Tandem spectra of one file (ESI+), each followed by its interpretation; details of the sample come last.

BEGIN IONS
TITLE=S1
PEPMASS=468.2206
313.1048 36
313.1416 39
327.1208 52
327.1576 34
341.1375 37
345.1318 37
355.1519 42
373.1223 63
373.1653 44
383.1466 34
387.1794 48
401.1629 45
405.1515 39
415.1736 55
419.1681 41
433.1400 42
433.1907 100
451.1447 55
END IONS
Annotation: C23H34NO9+; most likely C23H30O9 as [M+NH4]+. No structure assigned. Elutes at 5.8 min.

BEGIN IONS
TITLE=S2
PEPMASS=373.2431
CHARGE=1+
70.0648 4
72.0804 5 C4H10N+
84.0803 5 C5H10N+
86.0597 8 C4H8NO+
86.0960 8 C5H12N+
101.0593 25 C5H9O2+
118.0856 16 C5H12NO2+
144.1019 4
153.1014 6 C8H13N2O+
154.0855 81 C8H12NO2+
161.1276 6 C7H17N2O2+
172.1075 3
186.1116 100 C9H16NO3+
203.1382 38 C9H19N2O3+
271.1640 31 C13H23N2O4+
288.1904 32 C13H26N3O4+
356.2158 13 C17H30N3O5+
373.2450 38 C17H33N4O5+ (precursor)
END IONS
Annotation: C17H33N4O5+; most likely C17H32N4O5 as [M+H]+. No structure assigned. Class: Carboxylic acids and derivatives. (p = 0.86). Elutes at 2.4 min.
Ranked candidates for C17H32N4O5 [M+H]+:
- COC(=O)CCCNC(=O)CCCNC(=O)CCCNC(=O)CCCN (in silico) 0.21
- none of these 0.79

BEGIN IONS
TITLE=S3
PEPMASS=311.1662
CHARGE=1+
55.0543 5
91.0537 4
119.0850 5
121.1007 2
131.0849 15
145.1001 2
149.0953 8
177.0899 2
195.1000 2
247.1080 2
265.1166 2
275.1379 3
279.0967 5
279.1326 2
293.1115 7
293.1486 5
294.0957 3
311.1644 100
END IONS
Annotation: Fragments with one fitting formula: 149.0953 C10H13O+, 145.1001 C11H13+, 131.0849 C10H11+, 121.1007 C9H13+, 119.0850 C9H11+, 91.0537 C7H7+, 55.0543 C4H7+. Commonly read as 91.0537 (benzyl or tropylium), though other structures fit. Elutes at 2.4 min.

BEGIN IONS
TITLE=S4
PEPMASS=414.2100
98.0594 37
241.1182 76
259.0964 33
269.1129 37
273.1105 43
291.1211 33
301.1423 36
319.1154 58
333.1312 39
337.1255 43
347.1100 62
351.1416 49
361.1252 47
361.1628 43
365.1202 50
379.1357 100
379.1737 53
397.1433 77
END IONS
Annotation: The ion is C20H32NO8+. Elutes at 5.2 min.

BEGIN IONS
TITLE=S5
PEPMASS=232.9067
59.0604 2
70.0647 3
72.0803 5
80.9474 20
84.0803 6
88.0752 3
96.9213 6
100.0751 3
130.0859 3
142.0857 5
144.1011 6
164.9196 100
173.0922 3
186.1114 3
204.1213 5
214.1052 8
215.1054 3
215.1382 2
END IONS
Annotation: Unknown. Elutes at 0.6 min.

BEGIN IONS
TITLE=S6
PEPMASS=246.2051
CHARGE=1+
59.0491 1
62.0599 10 C2H8NO+
73.0280 12 C3H5O2+
81.0694 1
85.0644 2
102.0908 51 C5H12NO+
103.0748 2 C5H11O2+
123.1161 5 C9H15+
126.0543 2
129.0903 3 C7H13O2+
156.0646 2
246.2050 100 C13H28NO3+ (precursor)
END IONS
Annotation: [M+H]+ of C13H27NO3, probably CC1(C)CC(OCCO)CC(C)(C)N1CCO. (p = 0.72). Elutes at 1.1 min.
Ranked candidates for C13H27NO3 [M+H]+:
- CC1(C)CC(OCCO)CC(C)(C)N1CCO 0.72
- 1,3-bis(2-hydroxyethyl)-2,2,6,6-tetramethylpiperidin-4-ol, CC1(C)CC(O)C(CCO)C(C)(C)N1CCO 0.03
- none of these 0.25

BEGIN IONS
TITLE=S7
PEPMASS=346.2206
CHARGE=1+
91.0537 26 C7H7+
95.0486 20 C6H7O+
95.0849 17 C7H11+
121.1005 17 C9H13+
127.0747 34 C7H11O2+
129.0902 21 C7H13O2+
155.0695 33 C8H11O3+
205.1211 18
212.1636 25 C12H22NO2+
219.1365 35 C14H19O2+
237.1469 38 C14H21O3+
247.1311 43 C15H19O3+
251.1634 19 C15H23O3+
262.1459 23
265.1418 57 C15H21O4+
279.1580 100 C16H23O4+
297.1681 23 C16H25O5+
314.0817 23
END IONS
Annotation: Tentative composition C17H32NO6+. (p = 0.78). Elutes at 8.3 min.

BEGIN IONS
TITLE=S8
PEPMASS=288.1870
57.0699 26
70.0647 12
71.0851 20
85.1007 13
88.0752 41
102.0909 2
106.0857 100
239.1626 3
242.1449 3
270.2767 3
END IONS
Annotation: Fragments with one fitting formula: 106.0857 C4H12NO2+, 88.0752 C4H10NO+, 85.1007 C6H13+, 71.0851 C5H11+, 70.0647 C4H8N+, 57.0699 C4H9+. Elutes at 8.7 min.

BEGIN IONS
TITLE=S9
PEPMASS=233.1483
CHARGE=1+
60.0443 30 C2H6NO+
85.0280 11 C4H5O2+
86.0960 63 C5H12N+
99.0436 10 C5H7O2+
141.0539 14 C7H9O3+
145.1005 9
146.1168 100 C7H16NO2+
155.0696 9 C8H11O3+
156.0733 9
159.0793 8
159.0909 10
173.0945 10
173.1277 44 C8H17N2O2+
184.0685 14
187.0732 8
187.1094 9
202.0777 10
215.1164 8
END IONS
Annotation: C10H21N2O4+; most likely C10H20N2O4 as [M+H]+. No structure assigned. (p = 0.82). Elutes at 3.4 min.

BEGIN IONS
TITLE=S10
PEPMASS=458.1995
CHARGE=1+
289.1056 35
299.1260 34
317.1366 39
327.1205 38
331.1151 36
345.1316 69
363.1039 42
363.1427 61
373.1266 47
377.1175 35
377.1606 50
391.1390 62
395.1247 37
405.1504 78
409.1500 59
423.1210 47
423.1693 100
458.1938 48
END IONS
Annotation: C21H32NO10+; most likely C21H28O10 as [M+NH4]+. No structure assigned. Elutes at 5.0 min.

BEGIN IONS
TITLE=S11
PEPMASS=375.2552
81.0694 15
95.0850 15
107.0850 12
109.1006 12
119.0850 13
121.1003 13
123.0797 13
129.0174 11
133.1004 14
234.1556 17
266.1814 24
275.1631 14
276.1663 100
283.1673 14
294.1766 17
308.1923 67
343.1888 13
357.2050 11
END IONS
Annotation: The ion is C19H36NO6+. The selected precursor is its M+1 isotope peak. Elutes at 9.4 min.

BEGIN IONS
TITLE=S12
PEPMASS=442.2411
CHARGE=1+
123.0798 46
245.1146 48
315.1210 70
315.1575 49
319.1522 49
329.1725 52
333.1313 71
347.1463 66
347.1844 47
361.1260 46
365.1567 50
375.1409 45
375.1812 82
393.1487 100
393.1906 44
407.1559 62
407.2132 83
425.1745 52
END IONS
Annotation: C22H36NO8+; most likely C22H32O8 as [M+NH4]+. No structure assigned. Elutes at 7.5 min.

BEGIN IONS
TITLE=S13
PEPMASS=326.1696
70.0648 34 C4H8N+
119.0849 14 C9H11+
130.0857 16 C6H12NO2+
139.0383 31 C7H7O3+
169.1324 14 C9H17N2O+
197.1274 17 C10H17N2O2+
227.1380 35 C11H19N2O3+
234.1107 16 C13H16NO3+
252.1581 100 C14H22NO3+
262.1064 14 C14H16NO4+
266.1381 15 C14H20NO4+
280.1169 17 C14H18NO5+
290.1008 16
294.0927 17
308.1121 39
308.1492 21
308.1846 19
309.1374 29
END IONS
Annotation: Tentative composition C15H24N3O5+. This ion alone may not settle the call. (p = 0.79). Elutes at 3.0 min.

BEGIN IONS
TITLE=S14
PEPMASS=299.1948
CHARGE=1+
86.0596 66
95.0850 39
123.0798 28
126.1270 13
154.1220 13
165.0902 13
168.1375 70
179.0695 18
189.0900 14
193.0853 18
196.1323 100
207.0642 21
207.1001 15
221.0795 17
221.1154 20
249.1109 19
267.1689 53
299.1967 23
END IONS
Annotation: Ranked ion formulas (unconfirmed): C15H27N2O4+ (75% of fragment height). Losses from the precursor: CH4O to 267.1689. Fragments with one fitting formula: 168.1375 C10H18NO+, 165.0902 C10H13O2+, 154.1220 C9H16NO+, 126.1270 C8H16N+, 123.0798 C8H11O+, 95.0850 C7H11+, 86.0596 C4H8NO+. Elutes at 5.3 min.

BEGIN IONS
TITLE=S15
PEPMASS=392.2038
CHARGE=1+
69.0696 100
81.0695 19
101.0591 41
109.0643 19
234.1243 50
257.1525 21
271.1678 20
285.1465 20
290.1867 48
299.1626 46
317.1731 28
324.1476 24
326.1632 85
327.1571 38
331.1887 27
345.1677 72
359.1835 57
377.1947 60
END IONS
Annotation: Reads as calcium adduct ion (CaC15H37O7Na+). (p = 0.54). Elutes at 8.3 min.

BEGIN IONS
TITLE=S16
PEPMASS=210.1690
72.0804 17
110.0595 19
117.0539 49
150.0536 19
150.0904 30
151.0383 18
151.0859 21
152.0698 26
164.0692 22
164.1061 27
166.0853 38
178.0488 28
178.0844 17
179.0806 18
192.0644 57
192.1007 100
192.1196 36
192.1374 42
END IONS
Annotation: Tentative composition C9H24NO4+. The call may need more than this one scan. Elutes at 2.2 min.

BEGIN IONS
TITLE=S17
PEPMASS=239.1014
89.0592 12 C4H9O2+
97.0644 2 C6H9O+
107.0850 2 C8H11+
108.0438 19 C6H6NO+
122.0594 15 C7H8NO+
133.0851 5
136.0387 34 C7H6NO2+
139.0745 2 C8H11O2+
151.0743 2 C9H11O2+
179.0813 8 C9H11N2O2+
189.1005 2
193.0834 2
194.1169 2
207.0764 3
221.0928 2
221.1277 22
222.1117 3
239.1013 100 C11H15N2O4+ (precursor)
END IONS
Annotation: C11H15N2O4+; most likely C11H14N2O4 as [M+H]+. No structure assigned. (p = 0.86). Elutes at 2.9 min.

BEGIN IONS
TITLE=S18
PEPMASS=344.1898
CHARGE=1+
70.0649 4
89.0592 32 C4H9O2+
97.0757 5
107.0698 3
133.0852 18 C6H13O3+
151.0954 4
177.1109 4
195.1217 100 C8H19O5+
263.0905 3
270.1676 4
291.0853 3
291.1216 3
309.0956 9
309.1346 7
312.1017 5
326.1199 3
326.1557 4
327.1064 9
END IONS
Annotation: C13H30NO9+; most likely C13H26O9 as [M+NH4]+. No structure assigned. Class: Organooxygen compounds. (p = 0.90). Elutes at 2.3 min.
Ranked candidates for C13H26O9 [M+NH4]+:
- OCCOCCOCCOCCOC1OCC(O)C(O)C1O (in silico) 0.13
- OCCOCCOCCOCCOC1OC(CO)C(O)C1O (in silico) 0.04
- none of these 0.83

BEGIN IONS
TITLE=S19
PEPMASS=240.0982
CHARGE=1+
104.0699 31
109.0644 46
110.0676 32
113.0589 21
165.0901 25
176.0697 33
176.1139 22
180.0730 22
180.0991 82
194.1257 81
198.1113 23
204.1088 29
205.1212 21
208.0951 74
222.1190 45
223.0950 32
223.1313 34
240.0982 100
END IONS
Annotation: The ion is C10H19KNO3+. This ion alone may not settle the call. Elutes at 5.2 min.

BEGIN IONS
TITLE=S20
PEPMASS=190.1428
58.0651 6 C3H8N+
69.0332 8 C4H5O+
74.0595 6 C3H8NO+
84.0439 21 C4H6NO+
85.0279 6 C4H5O2+
87.0435 6 C4H7O2+
88.0752 26 C4H10NO+
97.0279 7 C5H5O2+
99.0435 7 C5H7O2+
116.0699 100 C5H10NO2+
121.9654 15
125.0017 6
131.0696 14 C6H11O3+
132.1012 91 C6H14NO2+
144.1010 10 C7H14NO2+
158.1167 12 C8H16NO2+
172.0960 13
190.1425 45 C9H20NO3+ (precursor)
END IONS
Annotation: C9H20NO3+; most likely C9H19NO3 as [M+H]+. No structure assigned. (p = 0.86). Elutes at 0.7 min.

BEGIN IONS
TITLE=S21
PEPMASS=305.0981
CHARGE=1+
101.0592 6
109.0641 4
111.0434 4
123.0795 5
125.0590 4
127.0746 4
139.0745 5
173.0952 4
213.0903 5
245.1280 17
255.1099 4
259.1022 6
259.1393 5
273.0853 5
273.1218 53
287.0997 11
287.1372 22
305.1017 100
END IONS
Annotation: The ion is C11H22KO7+. This ion alone may not settle the call. Elutes at 3.2 min.

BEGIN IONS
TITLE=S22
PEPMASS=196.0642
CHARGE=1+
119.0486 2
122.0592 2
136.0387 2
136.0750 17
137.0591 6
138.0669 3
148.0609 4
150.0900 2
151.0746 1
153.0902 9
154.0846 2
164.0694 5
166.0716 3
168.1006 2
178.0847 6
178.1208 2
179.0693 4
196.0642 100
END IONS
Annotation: C7H10N5S+; most likely C7H9N5S as [M+H]+. No structure assigned. Elutes at 3.5 min.

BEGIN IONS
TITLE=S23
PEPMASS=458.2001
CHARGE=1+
303.1209 60
313.1417 49 C19H21O4+
317.1371 48 C18H21O5+
331.1151 66 C18H19O6+
331.1527 62 C19H23O5+
345.1680 66 C20H25O5+
349.1257 77 C18H21O7+
349.1633 50 C19H25O6+
359.1469 59 C20H23O6+
363.1410 76 C19H23O7+
363.1787 53 C20H27O6+
377.1162 49
381.1489 60
391.1347 54
391.1775 87
409.1394 100
409.1862 54
423.2077 71
END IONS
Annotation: C21H32NO10+; most likely C21H28O10 as [M+NH4]+. No structure assigned. (p = 0.94). Elutes at 7.2 min.

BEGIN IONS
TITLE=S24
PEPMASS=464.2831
57.0699 6 C4H9+
69.0695 7 C5H9+
72.0704 7
83.0851 16 C6H11+
89.0592 44 C4H9O2+
93.0694 13 C7H9+
95.0850 22 C7H11+
107.0849 27 C8H11+
109.1006 16 C8H13+
121.1005 22 C9H13+
133.0852 35 C6H13O3+
135.1161 100 C10H15+
149.1317 11 C11H17+
151.0956 29 C6H15O4+
153.1264 12 C10H17O+
191.1784 55 C14H23+
209.1888 6 C14H25O+
239.1474 63 C10H23O6+
END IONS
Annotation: C22H42NO9+; most likely C22H38O9 as [M+NH4]+. No structure assigned. A better scan would help confirm this. (p = 0.87). Elutes at 9.2 min.
Ranked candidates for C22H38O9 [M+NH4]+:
- COC(=O)CCCCCCCC(=O)OCC(O)COC(=O)CCCCCCCC(=O)O (in silico) 0.04
- COC(=O)CCCCCCCC(=O)OC(CO)COC(=O)CCCCCCCC(=O)O (in silico) 0.03
- COC(=O)CCCCCCCC(=O)OCC(CO)OC(=O)CCCCCCCC(=O)O (in silico) 0.03
- none of these 0.90

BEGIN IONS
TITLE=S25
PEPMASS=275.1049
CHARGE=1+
69.0696 7 C5H9+
84.0440 7 C4H6NO+
86.0960 8 C5H12N+
98.0596 11 C5H8NO+
101.0415 12 C5H9S+
116.0700 6 C5H10NO2+
125.0591 7 C7H9O2+
132.1012 5 C6H14NO2+
140.0697 5 C7H10NO2+
151.0747 11 C9H11O2+
172.0417 100 C7H10NO2S+
197.1275 11 C10H17N2O2+
211.1430 11 C11H19N2O2+
243.1331 7 C11H19N2O4+
257.1262 19
257.1490 22
258.0778 12 C11H16NO4S+
275.1036 23 C11H19N2O4S+ (precursor)
END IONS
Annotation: Tentative composition C11H19N2O4S+. (p = 0.75). Elutes at 2.8 min.

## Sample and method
Source given for the study: environmental samples
Study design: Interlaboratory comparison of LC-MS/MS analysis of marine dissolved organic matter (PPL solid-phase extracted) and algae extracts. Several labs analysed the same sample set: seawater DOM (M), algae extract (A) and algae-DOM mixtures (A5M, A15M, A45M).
Method: laboratory 30
Material: algae extract 15% in marine DOM
Extract: PPL solid-phase extraction
Dataset: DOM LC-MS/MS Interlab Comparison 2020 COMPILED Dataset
